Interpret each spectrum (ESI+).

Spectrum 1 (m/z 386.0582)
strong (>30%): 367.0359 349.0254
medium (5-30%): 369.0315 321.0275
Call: Losses from the precursor: NH3 to 369.0315. Fragment formulas: 369.0315 C16H9F4N2O2S+, 321.0275 C15H5F4N2O2+. Best ion formula, uncertain: C16H12F4N3O2S+. Some main peaks are unassigned, so the spectrum may be mixed. Eluted at 2.3 min.

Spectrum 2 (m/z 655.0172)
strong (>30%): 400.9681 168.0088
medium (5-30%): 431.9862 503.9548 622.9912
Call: Reads as inorganic or metal-containing ion. (p = 0.80). Eluted at 2.9 min.

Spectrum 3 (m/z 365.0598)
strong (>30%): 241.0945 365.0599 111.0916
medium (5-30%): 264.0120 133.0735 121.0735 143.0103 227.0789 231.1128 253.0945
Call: Best ion formula, uncertain: C14H18N2NaO4S2+. This ion alone may not settle the call. (p = 0.69). Eluted at 3.1 min.

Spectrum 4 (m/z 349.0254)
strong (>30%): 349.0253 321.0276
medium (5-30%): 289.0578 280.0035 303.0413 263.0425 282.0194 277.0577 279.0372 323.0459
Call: No confident match or formula. Eluted at 2.1 min.

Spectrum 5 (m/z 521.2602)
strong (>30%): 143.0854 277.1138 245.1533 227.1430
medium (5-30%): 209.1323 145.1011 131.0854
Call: Fragments: 277.1138 C9H17N4O6+, 245.1533 C16H21O2+, 227.1430 C16H19O+, 209.1323 C16H17+, 145.1011 C11H13+, 143.0854 C11H11+. Best ion formula, uncertain: C25H37N4O8+. (p = 0.85). Eluted at 2.8 min.

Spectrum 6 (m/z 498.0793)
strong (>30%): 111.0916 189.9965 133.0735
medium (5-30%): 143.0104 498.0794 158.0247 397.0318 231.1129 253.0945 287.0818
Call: C18H25N3NaO6S3+; most likely C18H25N3O6S3 as [M+Na]+. No structure assigned. This ion alone may not settle the call. (p = 0.72). Eluted at 2.3 min.

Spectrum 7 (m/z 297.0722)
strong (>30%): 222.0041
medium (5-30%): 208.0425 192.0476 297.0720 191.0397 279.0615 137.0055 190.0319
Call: Peaks explained: 279.0615 C13H15N2OS2+, 222.0041 C10H8NOS2+, 208.0425 C10H10NO2S+, 192.0476 C10H10NOS+, 190.0319 C10H8NOS+, 137.0055 C7H5OS+. Best ion formula, uncertain: C13H17N2O2S2+. (p = 0.84). Eluted at 2.2 min.

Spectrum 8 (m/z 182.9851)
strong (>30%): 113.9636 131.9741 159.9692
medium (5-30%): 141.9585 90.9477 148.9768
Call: Reads as inorganic or metal-containing ion. (p = 0.80). Eluted at 3.0 min.

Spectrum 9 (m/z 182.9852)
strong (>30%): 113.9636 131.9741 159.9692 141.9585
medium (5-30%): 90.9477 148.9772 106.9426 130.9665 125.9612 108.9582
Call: Likely iron adduct ion: FeC5H7N2O2+. (p = 0.91). Eluted at 2.3 min.

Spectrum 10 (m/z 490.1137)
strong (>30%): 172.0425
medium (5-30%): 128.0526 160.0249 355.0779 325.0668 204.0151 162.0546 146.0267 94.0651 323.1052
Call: Fragments with one fitting formula: 94.0651 C6H8N+. Eluted at 1.7 min.

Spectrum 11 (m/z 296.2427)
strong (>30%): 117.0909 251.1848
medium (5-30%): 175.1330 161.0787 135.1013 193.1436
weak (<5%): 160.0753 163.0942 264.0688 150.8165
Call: Losses from the precursor: C2H7N to 251.1848. Peaks explained: 251.1848 C12H27O5+, 193.1436 C9H21O4+, 135.1013 C6H15O3+, 117.0909 C6H13O2+. Tentatively CCOCC(C)OCC(C)OCC(C)OCC(C)O (C14H30O5, [M+NH4]+). Likely class: Organooxygen compounds. (p = 0.52). Eluted at 2.4 min.
Possible structures for C14H30O5 [M+NH4]+ (probability): CCOCC(C)OCC(C)OCC(C)OCC(C)O, p=52%; 2-[2-[2-(2-ethoxypropoxy)propoxy]propoxy]propan-1-ol, CCOC(C)COC(C)COC(C)COC(C)CO, p=6%; none of these, p=42%

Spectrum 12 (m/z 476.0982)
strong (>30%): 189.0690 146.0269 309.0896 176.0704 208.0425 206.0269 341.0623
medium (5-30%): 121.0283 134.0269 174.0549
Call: Fragments: 309.0896 C14H17N2O4S+, 146.0269 C5H8NO2S+. C18H26N3O6S3+; most likely C18H25N3O6S3 as [M+H]+. No structure assigned. (p = 0.78). Eluted at 2.3 min.

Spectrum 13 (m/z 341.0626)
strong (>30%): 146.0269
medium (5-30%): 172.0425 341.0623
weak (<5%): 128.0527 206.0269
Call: Assigned ions: 172.0425 C7H10NO2S+, 146.0269 C5H8NO2S+, 128.0527 C6H10NS+. Best ion formula, uncertain: C14H17N2O4S2+. (p = 0.58). Eluted at 2.6 min.

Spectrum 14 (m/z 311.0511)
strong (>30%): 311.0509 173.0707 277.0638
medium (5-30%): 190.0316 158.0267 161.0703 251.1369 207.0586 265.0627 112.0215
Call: Losses from the precursor: H2S to 277.0638. Fragment formulas: 277.0638 C13H13N2O3S+, 190.0316 C10H8NOS+, 173.0707 C10H9N2O+, 158.0267 C6H8NO2S+. Tentatively O=C(O)C1CSC(C2CSC(c3ccccc3O)=N2)N1 (C13H14N2O3S2, [M+H]+). (p = 0.52). Eluted at 1.8 min.
Possible structures for C13H14N2O3S2 [M+H]+ (probability): O=C(O)C1CSC(C2CSC(c3ccccc3O)=N2)N1, p=52%; none of these, p=48%

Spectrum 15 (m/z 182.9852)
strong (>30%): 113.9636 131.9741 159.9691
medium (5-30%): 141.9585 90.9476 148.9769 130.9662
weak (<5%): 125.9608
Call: Likely iron adduct ion: FeC5H7N2O2+. (p = 0.91). Eluted at 0.5 min.

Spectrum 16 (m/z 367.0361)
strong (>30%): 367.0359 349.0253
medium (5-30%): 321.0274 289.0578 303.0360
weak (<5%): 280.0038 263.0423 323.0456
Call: Losses from the precursor: H2O to 349.0253. Formula candidates: C16H12N2NaO5S+ 0.21. Eluted at 2.1 min.

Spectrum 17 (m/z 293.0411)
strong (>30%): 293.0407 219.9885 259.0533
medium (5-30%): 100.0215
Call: Losses from the precursor: H2S to 259.0533. C13H13N2O2S2+; most likely C13H12N2O2S2 as [M+H]+. No structure assigned. (p = 0.79). Eluted at 2.6 min.

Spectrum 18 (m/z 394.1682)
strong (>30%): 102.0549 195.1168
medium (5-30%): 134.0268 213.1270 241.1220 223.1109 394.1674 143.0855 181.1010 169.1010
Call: Best ion formula, uncertain: C20H28NO5S+. This ion alone may not settle the call. (p = 0.63). Eluted at 2.4 min.

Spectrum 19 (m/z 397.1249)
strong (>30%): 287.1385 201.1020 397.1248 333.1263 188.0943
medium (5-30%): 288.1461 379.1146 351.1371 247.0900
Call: Formula candidates: C18H25N2O4S2+ 0.46. Eluted at 2.4 min.

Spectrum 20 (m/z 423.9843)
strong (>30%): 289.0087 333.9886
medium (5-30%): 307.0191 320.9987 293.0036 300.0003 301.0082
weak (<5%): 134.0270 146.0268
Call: Formula candidates: C17H15BrNO5S+ 0.41. Eluted at 2.8 min.

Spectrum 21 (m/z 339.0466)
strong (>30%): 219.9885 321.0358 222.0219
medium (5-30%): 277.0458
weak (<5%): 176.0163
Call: Losses from the precursor: H2O to 321.0358. Main product ions: 321.0358 C14H13N2O3S2+, 219.9885 C10H6NOS2+. Best ion formula, uncertain: C14H15N2O4S2+. (p = 0.61). Eluted at 2.8 min.

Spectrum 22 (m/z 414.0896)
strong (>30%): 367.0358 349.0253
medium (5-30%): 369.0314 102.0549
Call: Losses from the precursor: C2H7N to 369.0314. Fragments with one fitting formula: 102.0549 C4H8NO2+. Eluted at 2.3 min.

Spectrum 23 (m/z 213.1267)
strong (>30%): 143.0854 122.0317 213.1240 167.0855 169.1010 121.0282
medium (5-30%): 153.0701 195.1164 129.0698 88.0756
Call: Losses from the precursor: H2O to 195.1164, C2H6O to 167.0855. Fragments with one fitting formula: 169.1010 C13H13+, 143.0854 C11H11+, 129.0698 C10H9+. Eluted at 3.0 min.

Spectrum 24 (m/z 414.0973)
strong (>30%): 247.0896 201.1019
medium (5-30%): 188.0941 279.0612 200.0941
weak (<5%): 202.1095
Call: Formula candidates: C16H20N3O8S+ 0.35. Eluted at 3.0 min.

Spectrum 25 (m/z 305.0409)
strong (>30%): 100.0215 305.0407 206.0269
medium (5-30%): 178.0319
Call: Fragment formulas: 206.0269 C10H8NO2S+, 178.0319 C9H8NOS+, 100.0215 C4H6NS+. C14H13N2O2S2+; most likely C14H12N2O2S2 as [M+H]+. No structure assigned. (p = 0.78). Eluted at 2.6 min.

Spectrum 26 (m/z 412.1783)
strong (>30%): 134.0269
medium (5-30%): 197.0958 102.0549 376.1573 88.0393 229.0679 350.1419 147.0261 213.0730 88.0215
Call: Losses from the precursor: 2 H2O to 376.1573. Fragment formulas: 197.0958 C14H13O+, 134.0269 C4H8NO2S+, 102.0549 C4H8NO2+. Best ion formula, uncertain: C20H30NO6S+. (p = 0.82). Eluted at 2.5 min.

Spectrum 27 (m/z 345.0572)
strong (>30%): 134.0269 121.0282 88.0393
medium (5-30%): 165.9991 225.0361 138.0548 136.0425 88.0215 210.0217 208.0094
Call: Formula candidates: C13H17N2O5S2+ 0.87. The first would be C13H16N2O5S2 as [M+H]+. If C13H17N2O5S2+: peaks explained: 225.0361 C6H13N2O3S2+, 165.9991 C4H8NO2S2+, 138.0548 C7H8NO2+, 134.0269 C4H8NO2S+, 121.0282 C7H5O2+, 88.0393 C3H6NO2+. Eluted at 2.1 min.

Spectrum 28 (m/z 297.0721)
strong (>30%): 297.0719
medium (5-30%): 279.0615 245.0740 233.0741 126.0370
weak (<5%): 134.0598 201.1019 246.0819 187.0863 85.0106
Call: Losses from the precursor: H2O to 279.0615. Best ion formula, uncertain: C13H17N2O2S2+. (p = 0.61). Eluted at 1.8 min.

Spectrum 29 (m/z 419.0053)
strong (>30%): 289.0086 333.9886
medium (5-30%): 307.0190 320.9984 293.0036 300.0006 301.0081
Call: Likely iron adduct ion: FeC17H15O9+. (p = 0.53). Eluted at 2.9 min.

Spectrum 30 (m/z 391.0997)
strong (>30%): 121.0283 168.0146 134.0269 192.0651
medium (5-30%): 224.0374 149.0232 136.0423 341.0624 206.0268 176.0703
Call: Main product ions: 224.0374 C10H10NO3S+, 192.0651 C10H10NO3+, 168.0146 C4H10NO2S2+, 149.0232 C8H5O3+, 134.0269 C4H8NO2S+, 121.0283 C7H5O2+. C15H23N2O6S2+; most likely C15H22N2O6S2 as [M+H]+. No structure assigned. (p = 0.90). Eluted at 2.0 min.

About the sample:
Sample origin: Pseudomonas
Instrument: Q Exactive
This injection: fraction: 5
Data set: Fractions Pseudomonas
Keywords: Bioactivity guided fractionation
